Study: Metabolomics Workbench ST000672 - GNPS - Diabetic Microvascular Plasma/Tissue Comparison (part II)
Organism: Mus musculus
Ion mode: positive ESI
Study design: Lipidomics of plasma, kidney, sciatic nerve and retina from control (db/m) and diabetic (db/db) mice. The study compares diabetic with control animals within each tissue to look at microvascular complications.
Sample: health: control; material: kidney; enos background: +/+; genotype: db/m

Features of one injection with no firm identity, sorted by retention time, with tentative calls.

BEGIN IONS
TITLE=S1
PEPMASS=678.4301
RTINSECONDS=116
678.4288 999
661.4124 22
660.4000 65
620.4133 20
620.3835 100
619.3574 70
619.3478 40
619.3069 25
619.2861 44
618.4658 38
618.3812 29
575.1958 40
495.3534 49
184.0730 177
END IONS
Mass differences fit C3H9N to 619.3574. Formula candidates: C36H60N3O9+, score 0.13.

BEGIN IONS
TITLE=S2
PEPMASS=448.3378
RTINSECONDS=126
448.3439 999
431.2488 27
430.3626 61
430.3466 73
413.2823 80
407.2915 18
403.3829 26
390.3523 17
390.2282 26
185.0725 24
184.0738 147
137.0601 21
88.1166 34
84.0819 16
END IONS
Small ions: 84.0819 C5H10N+.

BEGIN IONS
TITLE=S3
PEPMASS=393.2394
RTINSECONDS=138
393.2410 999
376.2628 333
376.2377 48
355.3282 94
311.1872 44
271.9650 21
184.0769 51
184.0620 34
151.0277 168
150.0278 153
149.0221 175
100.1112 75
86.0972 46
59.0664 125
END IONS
Small ions: 100.1112 C6H14N+, 86.0972 C5H12N+.

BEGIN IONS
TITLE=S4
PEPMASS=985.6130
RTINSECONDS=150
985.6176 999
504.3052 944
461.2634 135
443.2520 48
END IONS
Tentative composition C46H96N2NaO14P2+. This ion alone may not settle the call.

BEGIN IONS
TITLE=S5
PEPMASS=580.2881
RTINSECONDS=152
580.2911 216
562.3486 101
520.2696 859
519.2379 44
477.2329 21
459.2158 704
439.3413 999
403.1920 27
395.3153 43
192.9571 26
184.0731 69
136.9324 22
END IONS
Mass differences fit C2H4O2 to 520.2696. Formula candidates: C28H47NNaO8S+, score 0.21.

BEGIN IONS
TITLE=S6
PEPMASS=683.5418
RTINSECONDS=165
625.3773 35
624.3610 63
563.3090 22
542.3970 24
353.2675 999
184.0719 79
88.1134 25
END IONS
Tentative composition C38H76NaO8+. A better scan would help confirm this.

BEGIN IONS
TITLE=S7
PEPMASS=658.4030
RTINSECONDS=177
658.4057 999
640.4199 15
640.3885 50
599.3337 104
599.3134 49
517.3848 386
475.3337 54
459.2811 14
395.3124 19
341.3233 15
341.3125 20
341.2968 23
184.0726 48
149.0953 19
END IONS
Tentative composition C32H62NNaO9P+. This ion alone may not settle the call.
Fragment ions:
149.0953 C10H13O+
395.3124 C22H44NaO4+
517.3848 C30H54NaO5+
599.3337 C29H53NaO9P+ loss of C3H9N
658.4057 C32H62NNaO9P+ (precursor)

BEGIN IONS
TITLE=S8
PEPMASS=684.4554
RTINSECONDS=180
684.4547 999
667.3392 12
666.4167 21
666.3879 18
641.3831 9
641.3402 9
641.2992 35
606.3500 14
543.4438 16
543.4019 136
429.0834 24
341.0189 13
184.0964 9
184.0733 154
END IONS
The ion is C37H67NO8P+. A better scan would help confirm this.
Fragment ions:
184.0964 C9H14NO3+
543.4438 C35H59O4+
684.4547 C37H67NO8P+ (precursor)

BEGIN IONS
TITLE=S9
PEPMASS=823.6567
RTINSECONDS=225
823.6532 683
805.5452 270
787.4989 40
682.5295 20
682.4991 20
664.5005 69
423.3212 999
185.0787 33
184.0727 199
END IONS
Tentative composition C54H88NaO4+.
Fragment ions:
423.3212 C27H44NaO2+
823.6532 C54H88NaO4+ (precursor)

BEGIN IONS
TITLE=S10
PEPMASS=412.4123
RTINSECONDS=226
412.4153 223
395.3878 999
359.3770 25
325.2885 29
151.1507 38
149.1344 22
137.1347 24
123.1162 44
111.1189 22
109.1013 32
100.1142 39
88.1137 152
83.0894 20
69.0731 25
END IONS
Tentative composition C26H54NO2+. This spectrum alone may not be enough to confirm it.
Fragment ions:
123.1162 C9H15+
395.3878 C26H51O2+ loss of NH3
412.4153 C26H54NO2+ (precursor)

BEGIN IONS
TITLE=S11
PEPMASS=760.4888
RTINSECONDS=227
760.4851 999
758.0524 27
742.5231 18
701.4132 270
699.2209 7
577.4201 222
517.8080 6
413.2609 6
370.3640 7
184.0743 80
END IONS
Tentative composition C41H72NNaO8P+.
Fragment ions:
701.4132 C38H63NaO8P+ loss of C3H9N
760.4851 C41H72NNaO8P+ (precursor)

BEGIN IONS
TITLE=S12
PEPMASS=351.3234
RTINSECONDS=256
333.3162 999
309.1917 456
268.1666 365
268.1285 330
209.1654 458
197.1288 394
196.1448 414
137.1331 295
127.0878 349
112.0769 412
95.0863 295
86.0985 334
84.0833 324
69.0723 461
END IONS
Small ions: 137.1331 C10H17+, 127.0878 C6H11N2O+, 112.0769 C6H10NO+, 95.0863 C7H11+.

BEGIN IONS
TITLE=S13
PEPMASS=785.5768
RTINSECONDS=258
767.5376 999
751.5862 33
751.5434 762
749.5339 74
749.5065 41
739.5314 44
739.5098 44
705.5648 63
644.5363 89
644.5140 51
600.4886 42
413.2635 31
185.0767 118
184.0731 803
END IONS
Tentative composition C43H82N2O8P+.
Fragment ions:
644.5363 C37H75NO5P+
739.5314 C42H76O8P+ loss of CH6N2
751.5434 C42H76N2O7P+ loss of CH6O

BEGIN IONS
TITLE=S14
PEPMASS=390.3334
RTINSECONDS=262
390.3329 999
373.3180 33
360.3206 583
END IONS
The ion is C23H45NNaO2+. This ion alone may not settle the call.

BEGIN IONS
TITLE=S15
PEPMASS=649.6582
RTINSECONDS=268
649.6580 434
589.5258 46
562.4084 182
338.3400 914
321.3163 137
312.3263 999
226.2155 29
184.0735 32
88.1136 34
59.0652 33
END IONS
Tentative composition C42H85N2O2+.
Fragment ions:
312.3263 C20H42NO+
321.3163 C22H41O+
338.3400 C22H44NO+
649.6580 C42H85N2O2+ (precursor)

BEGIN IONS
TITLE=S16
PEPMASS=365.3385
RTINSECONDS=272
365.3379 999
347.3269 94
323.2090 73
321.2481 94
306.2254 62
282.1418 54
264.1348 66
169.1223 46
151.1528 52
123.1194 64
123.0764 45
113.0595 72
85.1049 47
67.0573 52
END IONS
Not annotated.

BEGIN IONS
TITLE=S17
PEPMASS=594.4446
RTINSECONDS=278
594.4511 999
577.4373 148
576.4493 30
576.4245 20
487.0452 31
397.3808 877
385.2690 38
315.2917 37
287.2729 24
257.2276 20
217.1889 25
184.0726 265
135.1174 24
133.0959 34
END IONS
Likely the lipid PC O-23:0 (C31H64NO7P, [M+H]+).
Fragment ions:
315.2917 C19H39O3+
385.2690 C18H42O6P+
397.3808 C29H49+
594.4511 C31H65NO7P+ (precursor)

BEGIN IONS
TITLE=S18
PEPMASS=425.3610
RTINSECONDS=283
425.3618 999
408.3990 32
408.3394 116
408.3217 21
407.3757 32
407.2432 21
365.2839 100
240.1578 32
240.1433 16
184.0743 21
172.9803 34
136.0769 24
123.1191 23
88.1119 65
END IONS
Tentative composition C24H50NaO4+. This ion alone may not settle the call.

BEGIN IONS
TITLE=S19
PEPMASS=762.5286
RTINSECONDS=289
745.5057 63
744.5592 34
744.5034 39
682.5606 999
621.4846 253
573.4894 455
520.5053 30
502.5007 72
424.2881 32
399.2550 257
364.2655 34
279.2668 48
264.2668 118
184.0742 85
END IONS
Tentative composition C40H77NO10P+. Likely class: Glycerophospholipids.
Fragment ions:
264.2668 C18H34N+
279.2668 C19H35O+
399.2550 C25H35O4+
502.5007 C34H64NO+
573.4894 C37H65O4+
621.4846 C34H70O7P+
682.5606 C40H76NO7+ loss of HPO3
745.5057 C40H74O10P+ loss of NH3

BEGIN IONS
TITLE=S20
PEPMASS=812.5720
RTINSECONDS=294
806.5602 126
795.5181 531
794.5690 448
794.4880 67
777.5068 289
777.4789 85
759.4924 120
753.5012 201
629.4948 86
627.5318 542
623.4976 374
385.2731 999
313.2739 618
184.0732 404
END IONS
Tentative composition C45H83NO9P+.
Fragment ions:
313.2739 C19H37O3+
794.5690 C45H81NO8P+ loss of H2O

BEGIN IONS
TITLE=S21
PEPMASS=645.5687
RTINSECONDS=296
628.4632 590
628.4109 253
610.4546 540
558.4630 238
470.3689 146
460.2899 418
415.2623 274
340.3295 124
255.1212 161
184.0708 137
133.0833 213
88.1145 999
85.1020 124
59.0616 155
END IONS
Small ions: 85.1020 C6H13+, 59.0616 C2H7N2+.

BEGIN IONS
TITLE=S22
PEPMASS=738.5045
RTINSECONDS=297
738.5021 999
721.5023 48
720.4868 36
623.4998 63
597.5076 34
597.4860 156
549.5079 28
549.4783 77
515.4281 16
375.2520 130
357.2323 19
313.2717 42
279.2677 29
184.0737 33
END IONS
Tentative composition C41H73NO8P+. Likely class: Glycerophospholipids.
Fragment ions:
279.2677 C19H35O+
313.2717 C19H37O3+
375.2520 C23H35O4+
549.5079 C39H65O+
623.4998 C37H70NO4P+•
721.5023 C41H72NO7P+•
738.5021 C41H73NO8P+ (precursor)

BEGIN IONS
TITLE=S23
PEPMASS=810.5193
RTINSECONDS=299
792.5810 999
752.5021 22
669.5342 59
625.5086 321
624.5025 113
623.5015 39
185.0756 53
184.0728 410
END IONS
Tentative composition C44H75NO10P+. The selected precursor is its M+2 isotope peak.

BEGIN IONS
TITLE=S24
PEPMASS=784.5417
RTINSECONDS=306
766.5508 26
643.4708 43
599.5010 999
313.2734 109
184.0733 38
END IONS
Tentative composition C43H79NO9P+.
Fragment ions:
313.2734 C19H37O3+
599.5010 C39H67O4+
643.4708 C36H68O7P+

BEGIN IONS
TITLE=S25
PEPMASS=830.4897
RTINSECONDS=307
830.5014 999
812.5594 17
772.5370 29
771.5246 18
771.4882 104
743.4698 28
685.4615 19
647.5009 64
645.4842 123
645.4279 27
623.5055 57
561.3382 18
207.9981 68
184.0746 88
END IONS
The ion is C44H74NNaO10P+.

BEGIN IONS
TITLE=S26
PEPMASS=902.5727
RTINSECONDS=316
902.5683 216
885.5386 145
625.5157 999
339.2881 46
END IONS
Likely formula C47H81O13P ([M+NH4]+, ion C47H85NO13P+). Likely class: Glycerophospholipids. A better scan would help confirm this.
Fragment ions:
339.2881 C21H39O3+
902.5683 C47H85NO13P+ (precursor)

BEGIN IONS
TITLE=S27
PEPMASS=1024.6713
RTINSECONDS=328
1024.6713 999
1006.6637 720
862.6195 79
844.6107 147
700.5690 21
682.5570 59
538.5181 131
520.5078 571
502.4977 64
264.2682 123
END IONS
[M+H]+ of C52H97NO18; a weak lead is iGb3Cer d18:1/16:0, CCCCCCCCCCCCCC=CC(O)C(COC1OC(CO)C(OC2OC(CO)C(O)C(OC3OC(CO)C(O)C(O)C3O)C2O)C(O)C1O)NC(=O)CCCCCCCCCCCCCCC or something close to it. Likely class: Sphingolipids.
Fragment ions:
264.2682 C18H34N+
502.4977 C34H64NO+
682.5570 C40H76NO7+
844.6107 C46H86NO12+
1006.6637 C52H96NO17+ loss of H2O
1024.6713 C52H98NO18+ (precursor)
Ranked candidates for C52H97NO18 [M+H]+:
CCCCCCCCCCCCCC=CC(O)C(COC1OC(CO)C(OC2OC(CO)C(OC3OC(CO)C(O)C(O)C3O)C(O)C2O)C(O)C1O)NC(=O)CCCCCCCCCCCCCCC, p=27%
iGb3Cer d18:1/16:0, CCCCCCCCCCCCCC=CC(O)C(COC1OC(CO)C(OC2OC(CO)C(O)C(OC3OC(CO)C(O)C(O)C3O)C2O)C(O)C1O)NC(=O)CCCCCCCCCCCCCCC, p=7%
CCCCCCCCCCCCCC=CC(O)C(COC1OC(COC2OC(COC3OC(CO)C(O)C(O)C3O)C(O)C(O)C2O)C(O)C(O)C1O)NC(=O)CCCCCCCCCCCCCCC, p=4%
other, p=62%

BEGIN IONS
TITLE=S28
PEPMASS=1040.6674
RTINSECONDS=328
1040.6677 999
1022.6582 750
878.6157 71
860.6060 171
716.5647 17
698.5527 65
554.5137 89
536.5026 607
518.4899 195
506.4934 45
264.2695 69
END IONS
Mass differences fit H2O to 1022.6582, C6H12O6 to 860.6060.

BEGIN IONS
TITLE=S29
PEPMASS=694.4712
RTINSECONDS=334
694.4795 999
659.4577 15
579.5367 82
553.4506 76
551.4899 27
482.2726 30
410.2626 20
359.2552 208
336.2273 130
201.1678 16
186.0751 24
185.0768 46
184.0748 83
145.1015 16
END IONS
Mass differences fit C2H8NO4P to 553.4506. Small ions: 145.1015 C11H13+.
